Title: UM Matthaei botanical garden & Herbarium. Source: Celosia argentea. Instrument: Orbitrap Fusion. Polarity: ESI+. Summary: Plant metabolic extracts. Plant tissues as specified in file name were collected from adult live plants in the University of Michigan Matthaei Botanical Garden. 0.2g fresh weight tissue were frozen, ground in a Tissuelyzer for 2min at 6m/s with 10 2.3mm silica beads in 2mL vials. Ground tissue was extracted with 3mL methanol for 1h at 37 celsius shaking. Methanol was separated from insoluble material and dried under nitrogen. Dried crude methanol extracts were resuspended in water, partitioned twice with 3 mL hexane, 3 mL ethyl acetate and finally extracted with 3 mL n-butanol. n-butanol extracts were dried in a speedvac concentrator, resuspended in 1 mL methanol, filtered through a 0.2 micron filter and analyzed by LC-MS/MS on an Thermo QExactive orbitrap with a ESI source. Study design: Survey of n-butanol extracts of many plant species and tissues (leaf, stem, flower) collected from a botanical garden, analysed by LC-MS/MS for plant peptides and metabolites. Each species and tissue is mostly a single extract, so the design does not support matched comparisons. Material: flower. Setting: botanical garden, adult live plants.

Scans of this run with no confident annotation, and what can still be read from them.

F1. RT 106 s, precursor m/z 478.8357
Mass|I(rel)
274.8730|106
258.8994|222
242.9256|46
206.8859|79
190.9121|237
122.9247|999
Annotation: Likely inorganic or metal-containing ion.

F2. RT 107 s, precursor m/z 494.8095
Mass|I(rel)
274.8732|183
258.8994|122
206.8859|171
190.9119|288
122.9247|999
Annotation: Likely inorganic or metal-containing ion.

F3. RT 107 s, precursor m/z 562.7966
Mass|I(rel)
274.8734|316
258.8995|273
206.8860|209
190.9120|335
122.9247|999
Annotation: Likely inorganic or metal-containing ion.

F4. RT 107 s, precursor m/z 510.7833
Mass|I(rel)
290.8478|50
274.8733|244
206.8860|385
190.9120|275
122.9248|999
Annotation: Likely inorganic or metal-containing ion.

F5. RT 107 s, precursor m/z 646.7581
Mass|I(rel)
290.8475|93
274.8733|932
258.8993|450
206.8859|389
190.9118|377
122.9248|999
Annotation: Likely inorganic or metal-containing ion.

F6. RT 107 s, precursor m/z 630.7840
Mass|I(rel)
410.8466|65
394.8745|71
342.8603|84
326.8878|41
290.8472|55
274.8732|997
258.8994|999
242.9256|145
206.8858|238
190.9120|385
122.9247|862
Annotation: Likely inorganic or metal-containing ion.

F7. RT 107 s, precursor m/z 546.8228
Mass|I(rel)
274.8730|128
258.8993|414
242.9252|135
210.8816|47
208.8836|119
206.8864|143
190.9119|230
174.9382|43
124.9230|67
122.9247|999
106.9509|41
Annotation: Likely inorganic or metal-containing ion.

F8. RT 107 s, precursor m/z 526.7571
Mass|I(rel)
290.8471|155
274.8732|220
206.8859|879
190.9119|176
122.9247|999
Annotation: Likely inorganic or metal-containing ion.

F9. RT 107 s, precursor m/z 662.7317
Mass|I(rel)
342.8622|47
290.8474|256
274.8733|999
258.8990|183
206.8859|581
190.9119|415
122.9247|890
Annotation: Likely inorganic or metal-containing ion.

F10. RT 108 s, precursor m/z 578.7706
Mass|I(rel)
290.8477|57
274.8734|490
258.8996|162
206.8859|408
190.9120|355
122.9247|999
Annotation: Likely inorganic or metal-containing ion.

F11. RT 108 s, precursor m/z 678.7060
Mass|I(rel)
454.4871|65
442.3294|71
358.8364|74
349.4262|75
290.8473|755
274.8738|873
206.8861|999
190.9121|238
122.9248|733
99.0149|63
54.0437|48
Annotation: Likely inorganic or metal-containing ion.

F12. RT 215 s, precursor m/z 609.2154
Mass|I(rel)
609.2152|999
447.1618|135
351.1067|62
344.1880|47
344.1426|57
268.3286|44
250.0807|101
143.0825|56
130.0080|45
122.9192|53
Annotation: Ion formula probably C27H38NaO14+.
Peaks:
- 609.2152: precursor
- 447.1618: C21H28NaO9+ (C6H10O5 lost)
- 351.1067: C17H19O8+
- 250.0807: C11H15NaO5+•

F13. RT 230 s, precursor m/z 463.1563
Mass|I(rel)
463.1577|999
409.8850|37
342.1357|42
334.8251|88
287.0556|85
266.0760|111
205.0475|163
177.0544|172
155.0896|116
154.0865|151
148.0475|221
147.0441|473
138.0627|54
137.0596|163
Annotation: [M+Na]+ of C21H28O10; best candidate, uncertain: COc1cc(C(O)C(CO)Oc2c(OC)cc(C(O)C(O)CO)cc2OC)ccc1O. A better scan would help confirm this.
Ranked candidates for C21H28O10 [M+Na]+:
- 0.55 COc1cc(C(O)C(CO)Oc2c(OC)cc(C(O)C(O)CO)cc2OC)ccc1O
- 0.45 other
Peaks:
- 463.1577: precursor
- 266.0760: C11H15NaO6+•
- 205.0475: C9H10NaO4+
- 177.0544: C10H9O3+
- 147.0441: C9H7O2+
- 137.0596: C8H9O2+

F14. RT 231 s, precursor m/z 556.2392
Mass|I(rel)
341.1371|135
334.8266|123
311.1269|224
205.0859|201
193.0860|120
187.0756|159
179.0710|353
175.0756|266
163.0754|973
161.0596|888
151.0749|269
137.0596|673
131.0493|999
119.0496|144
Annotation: Tentatively COc1cc(C(OC2OC(CO)C(O)C(O)C2O)C(CO)Oc2ccc(C=CCO)cc2OC)ccc1O or a related isomer (C26H34O12, [M+NH4]+).
Ranked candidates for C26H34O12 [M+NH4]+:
- 0.30 Citrusin A, COc1cc(C=CCO)ccc1OC(CO)C(O)c1ccc(OC2OC(CO)C(O)C(O)C2O)c(OC)c1
- 0.13 COc1ccc(C(OC2OC(CO)C(O)C(O)C2O)C(CO)Oc2ccc(C=CCO)cc2OC)cc1O
- 0.11 COc1cc(C(OC2OC(CO)C(O)C(O)C2O)C(CO)Oc2ccc(C=CCO)cc2OC)ccc1O
- 0.07 COc1cc(C(O)C(CO)Oc2ccc(C=CCOC3OC(CO)C(O)C(O)C3O)cc2OC)ccc1O
- 0.07 COc1cc(C(O)C(COC2OC(CO)C(O)C(O)C2O)Oc2ccc(C=CCO)cc2OC)ccc1O
- 0.32 other
Peaks:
- 205.0859: C12H13O3+
- 193.0860: C11H13O3+
- 187.0756: C12H11O2+
- 179.0710: C10H11O3+
- 175.0756: C11H11O2+
- 163.0754: C10H11O2+
- 161.0596: C10H9O2+
- 151.0749: C9H11O2+
- 137.0596: C8H9O2+
- 131.0493: C9H7O+
- 119.0496: C8H7O+

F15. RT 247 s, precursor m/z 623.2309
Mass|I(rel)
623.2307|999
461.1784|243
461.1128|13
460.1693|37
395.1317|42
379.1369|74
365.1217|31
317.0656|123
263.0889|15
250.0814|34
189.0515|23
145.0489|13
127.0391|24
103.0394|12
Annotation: Ion formula probably C28H40NaO14+.
Peaks:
- 623.2307: precursor
- 461.1784: C22H30NaO9+ (C6H10O5 lost)
- 460.1693: C22H29NaO9+•
- 395.1317: C17H24NaO9+
- 379.1369: C17H24NaO8+
- 365.1217: C16H22NaO8+
- 317.0656: C16H13O7+
- 263.0889: C12H16NaO5+
- 250.0814: C11H15NaO5+•
- 189.0515: C9H10NaO3+
- 145.0489: C6H9O4+
- 127.0391: C6H7O3+
- 103.0394: C4H7O3+

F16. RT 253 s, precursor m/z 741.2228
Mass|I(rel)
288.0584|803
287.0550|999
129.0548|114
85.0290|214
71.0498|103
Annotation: Tentatively CC1OC(Oc2c(-c3ccc(O)cc3)oc3cc(OC4OC(CO)C(O)C(O)C4OC4OC(C)C(O)C(O)C4O)cc(O)c3c2=O)C(O)C(O)C1O or a related isomer (C33H40O19, [M+H]+). Class: Flavonoids.
Ranked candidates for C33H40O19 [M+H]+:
- 0.16 Kaempferol-3-Glucoside-2''-Rhamnoside-7-Rhamnoside, CC1OC(Oc2cc(O)c3c(=O)c(OC4OC(CO)C(O)C(O)C4OC4OC(C)C(O)C(O)C4O)c(-c4ccc(O)cc4)oc3c2)C(O)C(O)C1O
- 0.10 CC1OC(Oc2cc(O)c3c(=O)c(OC4OC(C)C(O)C(O)C4OC4OC(CO)C(O)C(O)C4O)c(-c4ccc(O)cc4)oc3c2)C(O)C(O)C1O
- 0.09 CC1OC(Oc2c(-c3ccc(O)cc3)oc3cc(OC4OC(CO)C(O)C(O)C4OC4OC(C)C(O)C(O)C4O)cc(O)c3c2=O)C(O)C(O)C1O
- 0.08 CC1OC(Oc2cc(O)c3c(=O)c(OC4OC(C)C(OC5OC(CO)C(O)C(O)C5O)C(O)C4O)c(-c4ccc(O)cc4)oc3c2)C(O)C(O)C1O
- 0.57 other
Peaks:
- 287.0550: C15H11O6+
- 129.0548: C6H9O3+
- 85.0290: C4H5O2+
- 71.0498: C4H7O+

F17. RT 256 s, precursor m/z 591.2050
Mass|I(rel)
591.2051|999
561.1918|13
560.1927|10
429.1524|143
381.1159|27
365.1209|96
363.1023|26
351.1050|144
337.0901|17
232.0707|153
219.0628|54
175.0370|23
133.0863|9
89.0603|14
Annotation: Tentatively Citrusin B, COc1cc(C(O)C(CO)Oc2c(OC)cc(C=CCO)cc2OC)ccc1OC1OC(CO)C(O)C(O)C1O or a related isomer (C27H36O13, [M+Na]+). Class: Lignan glycosides.
Ranked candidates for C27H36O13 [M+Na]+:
- 0.61 Citrusin B, COc1cc(C(O)C(CO)Oc2c(OC)cc(C=CCO)cc2OC)ccc1OC1OC(CO)C(O)C(O)C1O
- 0.39 other
Peaks:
- 591.2051: precursor
- 429.1524: C21H26NaO8+ (C6H10O5 lost)
- 381.1159: C16H22NaO9+
- 365.1209: C16H22NaO8+
- 351.1050: C15H20NaO8+
- 337.0901: C14H18NaO8+
- 232.0707: C11H13NaO4+•
- 219.0628: C10H12NaO4+
- 175.0370: C8H8NaO3+
- 133.0863: C6H13O3+
- 89.0603: C4H9O2+

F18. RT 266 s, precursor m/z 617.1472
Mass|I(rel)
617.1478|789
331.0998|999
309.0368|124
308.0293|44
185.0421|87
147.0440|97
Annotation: [M+Na]+ of C27H30O15; probably kaempferol-3-O-rutinoside, CC1OC(OCC2OC(Oc3c(-c4ccc(O)cc4)oc4cc(O)cc(O)c4c3=O)C(O)C(O)C2O)C(O)C(O)C1O or a near isomer. Class: Flavonoids.
Ranked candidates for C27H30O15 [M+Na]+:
- 0.82 kaempferol-3-O-rutinoside, CC1OC(OCC2OC(Oc3c(-c4ccc(O)cc4)oc4cc(O)cc(O)c4c3=O)C(O)C(O)C2O)C(O)C(O)C1O
- 0.18 other
Peaks:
- 617.1478: precursor
- 331.0998: C12H20NaO9+
- 309.0368: C15H10NaO6+
- 185.0421: C6H10NaO5+
- 147.0440: C9H7O2+

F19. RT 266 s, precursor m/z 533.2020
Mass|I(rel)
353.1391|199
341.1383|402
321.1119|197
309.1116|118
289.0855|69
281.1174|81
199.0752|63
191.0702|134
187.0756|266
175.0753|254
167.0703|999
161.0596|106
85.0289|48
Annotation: Tentatively COc1cc(C2Oc3c(OC)cc(C=CCO)cc3C2COC2OC(CO)C(O)C(O)C2O)cc(OC)c1O or a related isomer (C27H34O12, [M+H-H2O]+). Class: 2-arylbenzofuran flavonoids.
Peaks:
- 353.1391: C21H21O5+ (C6H12O6 lost)
- 341.1383: C20H21O5+ (C7H12O6 lost)
- 321.1119: C20H17O4+
- 309.1116: C19H17O4+
- 289.0855: C19H13O3+
- 281.1174: C18H17O3+
- 199.0752: C13H11O2+
- 191.0702: C11H11O3+
- 187.0756: C12H11O2+
- 175.0753: C11H11O2+
- 167.0703: C9H11O3+
- 161.0596: C10H9O2+
- 85.0289: C4H5O2+

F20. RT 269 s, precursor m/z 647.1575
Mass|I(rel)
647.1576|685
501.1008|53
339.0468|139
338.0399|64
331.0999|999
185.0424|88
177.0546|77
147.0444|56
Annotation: [M+Na]+ of C28H32O16; probably isorhamnetin-3-O-rutinoside, COc1cc(-c2oc3cc(O)cc(O)c3c(=O)c2OC2OC(COC3OC(C)C(O)C(O)C3O)C(O)C(O)C2O)ccc1O or a near isomer. Class: Flavonoids.
Peaks:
- 647.1576: precursor
- 501.1008: C22H22NaO12+ (C6H10O4 lost)
- 339.0468: C16H12NaO7+
- 331.0999: C12H20NaO9+
- 185.0424: C6H10NaO5+
- 177.0546: C10H9O3+
- 147.0444: C9H7O2+

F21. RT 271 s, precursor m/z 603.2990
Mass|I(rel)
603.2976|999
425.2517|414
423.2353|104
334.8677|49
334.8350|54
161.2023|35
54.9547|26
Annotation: C27H48NaO13+; most likely C27H48O13 as [M+Na]+. No structure assigned. A better scan would help confirm this.
Ranked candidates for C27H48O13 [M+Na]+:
- 0.11 C=CC(C)(CCC=C(C)CCC(OC1OC(CO)C(O)C(O)C1O)C(C)(C)O)OC1OC(CO)C(O)C(O)C1O (in silico)
- 0.04 C=CC(C)(CCC=C(C)CCC(O)C(C)(C)OC1OC(CO)C(O)C(O)C1O)OC1OC(CO)C(O)C(O)C1O (in silico)
- 0.85 other
Peaks:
- 603.2976: precursor
- 425.2517: C21H38NaO7+ (C6H10O6 lost)
- 423.2353: C21H36NaO7+ (C6H12O6 lost)

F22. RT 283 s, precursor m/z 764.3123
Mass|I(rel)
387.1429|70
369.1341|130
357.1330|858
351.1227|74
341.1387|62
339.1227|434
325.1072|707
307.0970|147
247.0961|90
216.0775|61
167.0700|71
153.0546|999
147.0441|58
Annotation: Tentatively COc1cc(C(O)C(CO)Oc2c(OC)cc(C3Oc4c(OC)cc(C=CCO)cc4C3COC3OC(CO)C(O)C(O)C3O)cc2OC)ccc1O or a related isomer (C37H46O16, [M+NH4]+). Class: 2-arylbenzofuran flavonoids.
Ranked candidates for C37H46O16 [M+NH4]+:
- 0.13 COc1cc(C(O)C(CO)Oc2c(OC)cc(C3Oc4c(OC)cc(C=CCO)cc4C3COC3OC(CO)C(O)C(O)C3O)cc2OC)ccc1O
- 0.03 COc1cc(C(O)C(CO)Oc2c(OC)cc(C3Oc4c(OC)cc(C=CCO)cc4C3CO)cc2OC)ccc1OC1OC(CO)C(O)C(O)C1O (in silico)
- 0.84 other
Peaks:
- 387.1429: C21H23O7+
- 369.1341: C21H21O6+
- 357.1330: C20H21O6+
- 351.1227: C21H19O5+
- 341.1387: C20H21O5+
- 339.1227: C20H19O5+
- 325.1072: C19H17O5+
- 307.0970: C19H15O4+
- 247.0961: C14H15O4+
- 167.0700: C9H11O3+
- 153.0546: C8H9O3+
- 147.0441: C9H7O2+

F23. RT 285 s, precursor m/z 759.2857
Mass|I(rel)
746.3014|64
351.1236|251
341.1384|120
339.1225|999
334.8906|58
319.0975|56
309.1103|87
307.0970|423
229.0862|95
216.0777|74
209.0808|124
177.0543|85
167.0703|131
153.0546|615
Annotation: Ion formula probably C38H47O16+.
Peaks:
- 351.1236: C21H19O5+
- 341.1384: C20H21O5+
- 339.1225: C20H19O5+
- 319.0975: C20H15O4+
- 307.0970: C19H15O4+
- 229.0862: C14H13O3+
- 209.0808: C11H13O4+
- 177.0543: C10H9O3+
- 167.0703: C9H11O3+
- 153.0546: C8H9O3+

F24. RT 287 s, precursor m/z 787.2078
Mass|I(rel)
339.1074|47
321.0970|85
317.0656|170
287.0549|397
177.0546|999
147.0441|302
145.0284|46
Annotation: Tentatively COc1cc(C=CC(=O)OCC2OC(Oc3c(-c4ccc(O)cc4)oc4cc(OC5OC(CO)C(O)C(O)C5O)cc(O)c4c3=O)C(O)C(O)C2O)ccc1O or a related isomer (C37H38O19, [M+H]+).
Ranked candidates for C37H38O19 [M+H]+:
- 0.09 COc1cc(C=CC(=O)OCC2OC(OC3C(Oc4c(-c5ccc(O)cc5)oc5cc(O)cc(O)c5c4=O)OC(CO)C(O)C3O)C(O)C(O)C2O)ccc1O
- 0.05 COc1cc(C=CC(=O)OCC2OC(Oc3c(-c4ccc(O)cc4)oc4cc(OC5OC(CO)C(O)C(O)C5O)cc(O)c4c3=O)C(O)C(O)C2O)ccc1O
- 0.05 COc1cc(C=CC(=O)OC2C(Oc3cc(O)c4c(=O)c(OC5OC(CO)C(O)C(O)C5O)c(-c5ccc(O)cc5)oc4c3)OC(CO)C(O)C2O)ccc1O
- 0.04 Allivictoside F, COc1cc(C=CC(=O)OC2C(Oc3c(-c4ccc(O)cc4)oc4cc(OC5OC(CO)C(O)C(O)C5O)cc(O)c4c3=O)OC(CO)C(O)C2O)ccc1O
- 0.77 other
Peaks:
- 339.1074: C16H19O8+
- 321.0970: C16H17O7+
- 317.0656: C16H13O7+
- 287.0549: C15H11O6+
- 177.0546: C10H9O3+
- 147.0441: C9H7O2+
- 145.0284: C9H5O2+

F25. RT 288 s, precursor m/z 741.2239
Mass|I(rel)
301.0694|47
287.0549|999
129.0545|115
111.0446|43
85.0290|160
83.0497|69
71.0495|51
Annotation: Tentatively CC1OC(Oc2c(-c3ccc(O)cc3)oc3cc(OC4OC(CO)C(O)C(O)C4OC4OC(C)C(O)C(O)C4O)cc(O)c3c2=O)C(O)C(O)C1O or a related isomer (C33H40O19, [M+H]+). Class: Flavonoids.
Ranked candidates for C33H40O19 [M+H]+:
- 0.16 Kaempferol-3-Glucoside-2''-Rhamnoside-7-Rhamnoside, CC1OC(Oc2cc(O)c3c(=O)c(OC4OC(CO)C(O)C(O)C4OC4OC(C)C(O)C(O)C4O)c(-c4ccc(O)cc4)oc3c2)C(O)C(O)C1O
- 0.10 CC1OC(Oc2cc(O)c3c(=O)c(OC4OC(C)C(O)C(O)C4OC4OC(CO)C(O)C(O)C4O)c(-c4ccc(O)cc4)oc3c2)C(O)C(O)C1O
- 0.09 CC1OC(Oc2c(-c3ccc(O)cc3)oc3cc(OC4OC(CO)C(O)C(O)C4OC4OC(C)C(O)C(O)C4O)cc(O)c3c2=O)C(O)C(O)C1O
- 0.08 CC1OC(Oc2cc(O)c3c(=O)c(OC4OC(C)C(OC5OC(CO)C(O)C(O)C5O)C(O)C4O)c(-c4ccc(O)cc4)oc3c2)C(O)C(O)C1O
- 0.57 other
Peaks:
- 287.0549: C15H11O6+
- 129.0545: C6H9O3+
- 111.0446: C6H7O2+
- 85.0290: C4H5O2+
- 83.0497: C5H7O+
- 71.0495: C4H7O+

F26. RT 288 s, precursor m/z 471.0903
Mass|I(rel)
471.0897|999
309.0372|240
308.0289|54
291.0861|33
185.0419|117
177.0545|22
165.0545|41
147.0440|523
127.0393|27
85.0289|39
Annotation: [M+Na]+ of C21H20O11; probably Kaempferol-3-O-glucoside, O=c1c(OC2OC(CO)C(O)C(O)C2O)c(-c2ccc(O)cc2)oc2cc(O)cc(O)c12 or a near isomer. Class: Flavonoids.
Ranked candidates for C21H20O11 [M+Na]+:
- 0.70 Kaempferol-3-O-glucoside, O=c1c(OC2OC(CO)C(O)C(O)C2O)c(-c2ccc(O)cc2)oc2cc(O)cc(O)c12
- 0.30 other
Peaks:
- 471.0897: precursor
- 309.0372: C15H10NaO6+ (C6H10O5 lost)
- 308.0289: C15H9NaO6+•
- 291.0861: C15H15O6+ (C6H5NaO5 lost)
- 185.0419: C6H10NaO5+
- 177.0545: C10H9O3+
- 165.0545: C9H9O3+
- 147.0440: C9H7O2+
- 127.0393: C6H7O3+
- 85.0289: C4H5O2+

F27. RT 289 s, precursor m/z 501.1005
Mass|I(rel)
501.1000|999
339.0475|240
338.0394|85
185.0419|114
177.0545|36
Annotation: Tentatively Isorhamnetin-3-O-glucoside, COc1cc(-c2oc3cc(O)cc(O)c3c(=O)c2OC2OC(CO)C(O)C(O)C2O)ccc1O or a related isomer (C22H22O12, [M+Na]+). Class: Flavonoids.
Ranked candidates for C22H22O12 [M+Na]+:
- 0.65 Isorhamnetin-3-O-glucoside, COc1cc(-c2oc3cc(O)cc(O)c3c(=O)c2OC2OC(CO)C(O)C(O)C2O)ccc1O
- 0.20 Rhamnetin 3-galactoside, COc1cc(O)c2c(=O)c(OC3OC(CO)C(O)C(O)C3O)c(-c3ccc(O)c(O)c3)oc2c1
- 0.15 other
Peaks:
- 501.1000: precursor
- 339.0475: C16H12NaO7+ (C6H10O5 lost)
- 338.0394: C16H11NaO7+•
- 185.0419: C6H10NaO5+
- 177.0545: C10H9O3+

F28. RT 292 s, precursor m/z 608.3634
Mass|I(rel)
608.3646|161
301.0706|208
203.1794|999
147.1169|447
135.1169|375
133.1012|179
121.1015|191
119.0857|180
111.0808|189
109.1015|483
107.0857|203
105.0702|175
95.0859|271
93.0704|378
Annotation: Ion formula probably C29H54NO12+. A better scan would help confirm this.
Peaks:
- 608.3646: precursor
- 301.0706: C16H13O6+
- 203.1794: C15H23+
- 147.1169: C11H15+
- 135.1169: C10H15+
- 133.1012: C10H13+
- 121.1015: C9H13+
- 119.0857: C9H11+
- 111.0808: C7H11O+
- 109.1015: C8H13+
- 107.0857: C8H11+
- 105.0702: C8H9+
- 95.0859: C7H11+
- 93.0704: C7H9+

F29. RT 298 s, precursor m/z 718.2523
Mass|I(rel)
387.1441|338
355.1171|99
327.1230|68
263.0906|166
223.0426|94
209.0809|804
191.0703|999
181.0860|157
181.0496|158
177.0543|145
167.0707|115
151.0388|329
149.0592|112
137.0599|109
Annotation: Low-mass fragments fit 167.0707 C9H11O3+, 137.0599 C8H9O2+.
